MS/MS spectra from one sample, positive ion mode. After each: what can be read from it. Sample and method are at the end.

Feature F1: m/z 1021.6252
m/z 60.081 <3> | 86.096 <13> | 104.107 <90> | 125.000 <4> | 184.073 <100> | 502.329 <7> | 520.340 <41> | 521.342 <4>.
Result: Fragments with one fitting formula: 104.107 C5H14NO+, 86.096 C5H12N+. tR 6.0 min.

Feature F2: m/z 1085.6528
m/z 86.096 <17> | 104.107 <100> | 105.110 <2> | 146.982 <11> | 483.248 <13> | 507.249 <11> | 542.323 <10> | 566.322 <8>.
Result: Fragment formulas: 146.982 C2H5NaO4P+, 104.107 C5H14NO+, 86.096 C5H12N+. Ion formula probably C54H100N2NaO14P2+. Confidence 0.64. tR 6.1 min.

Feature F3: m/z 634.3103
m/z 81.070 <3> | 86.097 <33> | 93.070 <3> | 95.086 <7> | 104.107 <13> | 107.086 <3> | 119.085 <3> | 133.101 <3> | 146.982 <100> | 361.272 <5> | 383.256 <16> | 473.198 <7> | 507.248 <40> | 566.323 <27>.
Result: Fragments with one fitting formula: 104.107 C5H14NO+, 95.086 C7H11+, 86.097 C5H12N+. tR 6.0 min.

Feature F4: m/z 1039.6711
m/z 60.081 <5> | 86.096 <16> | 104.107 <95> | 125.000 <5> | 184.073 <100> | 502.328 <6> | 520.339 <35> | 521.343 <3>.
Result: Peaks explained: 184.073 C5H15NO4P+, 104.107 C5H14NO+. Ion formula probably C52H101N2O14P2+. Confidence 0.84. tR 6.1 min.

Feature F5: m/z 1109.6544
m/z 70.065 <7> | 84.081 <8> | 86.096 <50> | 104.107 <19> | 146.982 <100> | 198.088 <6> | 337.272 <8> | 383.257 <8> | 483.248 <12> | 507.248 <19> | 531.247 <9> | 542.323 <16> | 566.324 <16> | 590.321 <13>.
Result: Fragments: 146.982 C2H5NaO4P+, 104.107 C5H14NO+, 86.096 C5H12N+. Ion formula probably C56H100N2NaO14P2+. Confidence 0.85. tR 6.0 min.

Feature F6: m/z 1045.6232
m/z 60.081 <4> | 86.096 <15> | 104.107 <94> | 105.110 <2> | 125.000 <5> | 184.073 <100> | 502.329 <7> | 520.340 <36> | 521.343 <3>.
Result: Fragments with one fitting formula: 104.107 C5H14NO+, 86.096 C5H12N+. tR 6.0 min.

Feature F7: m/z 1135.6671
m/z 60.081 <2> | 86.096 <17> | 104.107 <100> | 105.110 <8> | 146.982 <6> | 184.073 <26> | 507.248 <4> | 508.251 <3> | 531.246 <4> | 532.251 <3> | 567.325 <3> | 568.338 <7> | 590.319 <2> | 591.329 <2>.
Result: Probably LPC 22:6, C30H50NO7P, as [2M+H]+. Another ion of the same compound would help confirm this. Confidence 0.76. tR 6.1 min.

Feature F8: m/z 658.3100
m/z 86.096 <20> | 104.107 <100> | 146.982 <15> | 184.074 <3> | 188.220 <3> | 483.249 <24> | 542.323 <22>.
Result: Fragments with one fitting formula: 104.107 C5H14NO+, 86.096 C5H12N+. tR 6.0 min.

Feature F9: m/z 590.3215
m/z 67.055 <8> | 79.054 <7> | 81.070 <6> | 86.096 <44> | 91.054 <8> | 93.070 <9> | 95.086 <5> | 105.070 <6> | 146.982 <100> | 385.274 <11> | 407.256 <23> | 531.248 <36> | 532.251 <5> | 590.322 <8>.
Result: Neutral losses: C3H9N to 531.248. Peaks explained: 531.248 C27H41NaO7P+, 385.274 C25H37O3+, 146.982 C2H5NaO4P+, 93.070 C7H9+, 86.096 C5H12N+, 67.055 C5H7+. Tentatively the lipid LPC 22:6 (C30H50NO7P, [M+Na]+). Confidence 0.60. tR 6.0 min.

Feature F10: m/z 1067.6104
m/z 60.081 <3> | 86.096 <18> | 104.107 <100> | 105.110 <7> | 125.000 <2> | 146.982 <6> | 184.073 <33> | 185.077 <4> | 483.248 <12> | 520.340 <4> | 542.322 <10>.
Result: Fragments with one fitting formula: 104.107 C5H14NO+, 86.096 C5H12N+. tR 6.0 min.

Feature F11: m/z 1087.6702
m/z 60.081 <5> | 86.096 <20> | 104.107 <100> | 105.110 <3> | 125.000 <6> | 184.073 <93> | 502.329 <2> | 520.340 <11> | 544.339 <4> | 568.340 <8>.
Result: Main product ions: 184.073 C5H15NO4P+, 104.107 C5H14NO+, 86.096 C5H12N+. Ion formula probably C56H101N2O14P2+. Confidence 0.59. tR 6.1 min.

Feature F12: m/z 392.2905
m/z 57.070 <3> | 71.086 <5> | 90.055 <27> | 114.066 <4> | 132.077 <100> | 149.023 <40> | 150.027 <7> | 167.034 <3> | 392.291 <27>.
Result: Main product ions: 149.023 C8H5O3+, 132.077 C4H10N3O2+, 114.066 C4H8N3O+, 90.055 C3H8NO2+, 71.086 C5H11+. Ion formula probably C22H38N3O3+. Class: Carboxylic acids and derivatives. Confidence 0.65. tR 6.0 min.

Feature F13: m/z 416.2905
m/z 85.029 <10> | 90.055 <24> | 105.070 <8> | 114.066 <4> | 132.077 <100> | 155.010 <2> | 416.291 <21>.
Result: Formula candidates: C24H38N3O3+ (score 0.83, explains 94%). If right, neutral C24H37N3O3, [M+H]+. Assuming C24H38N3O3+: assigned ions: 132.077 C4H10N3O2+, 105.070 C8H9+, 90.055 C3H8NO2+, 85.029 C4H5O2+. tR 6.0 min.

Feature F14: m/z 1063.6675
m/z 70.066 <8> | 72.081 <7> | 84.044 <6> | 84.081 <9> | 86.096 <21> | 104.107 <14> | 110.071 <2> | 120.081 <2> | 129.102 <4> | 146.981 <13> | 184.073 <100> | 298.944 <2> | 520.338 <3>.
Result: Fragments with one fitting formula: 104.107 C5H14NO+, 86.096 C5H12N+, 84.081 C5H10N+. tR 6.0 min.

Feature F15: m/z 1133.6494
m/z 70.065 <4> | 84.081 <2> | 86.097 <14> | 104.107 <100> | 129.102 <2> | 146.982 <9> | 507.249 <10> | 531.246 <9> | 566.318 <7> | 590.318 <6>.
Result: Fragments with one fitting formula: 104.107 C5H14NO+, 86.097 C5H12N+. tR 6.1 min.
